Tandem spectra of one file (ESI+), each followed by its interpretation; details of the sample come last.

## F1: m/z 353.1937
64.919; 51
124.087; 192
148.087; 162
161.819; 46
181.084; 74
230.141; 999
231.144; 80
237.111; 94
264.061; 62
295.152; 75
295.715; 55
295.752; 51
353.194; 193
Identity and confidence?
Fragments with one fitting formula: 148.087 C8H10N3+, 124.087 C6H10N3+. Candidate ion formulas, none certain: C15H25N6O4+, score 0.22. tR 12.0 min.

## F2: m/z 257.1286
56.038; 46
81.070; 54 C6H9+
131.085; 69 C10H11+
133.101; 58 C10H13+
140.068; 690
143.084; 66
145.101; 134 C11H13+
184.112; 129 C13H14N+ loss of C2H3NO2
187.087; 81 C11H11N2O+ loss of C4H6O
210.078; 65
212.107; 172 C14H14NO+ loss of CH3NO
227.081; 85 C13H11N2O2+ loss of C2H6
228.089; 236 C13H12N2O2+•
229.098; 298 C13H13N2O2+ loss of C2H4
229.134; 665 C14H17N2O+ loss of CO
229.154; 102
239.181; 109
242.105; 263 C14H14N2O2+•
257.129; 999 precursor
Identity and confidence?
The ion is C15H17N2O2+. tR 4.2 min.

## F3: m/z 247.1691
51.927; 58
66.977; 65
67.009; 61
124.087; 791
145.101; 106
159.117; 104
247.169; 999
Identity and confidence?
The ion is C16H23O2+. This scan alone may not settle the call. tR 6.1 min.

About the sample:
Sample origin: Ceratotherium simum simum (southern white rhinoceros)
MS platform: Q Exactive
Study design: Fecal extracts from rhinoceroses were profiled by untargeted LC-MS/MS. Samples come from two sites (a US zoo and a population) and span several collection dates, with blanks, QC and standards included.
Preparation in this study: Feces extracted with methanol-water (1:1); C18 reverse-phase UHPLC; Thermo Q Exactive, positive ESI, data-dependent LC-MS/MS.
Sex: female
Method: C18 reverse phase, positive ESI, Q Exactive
Health: healthy
Material: feces
Extract: methanol-water (1:1)
Setting: zoo
Latitude and longitude as deposited: 32.88 N, 117.23 W
Dataset: SD Zoo - Rhino fecal samples 2019
Keywords: Rhino, fecal
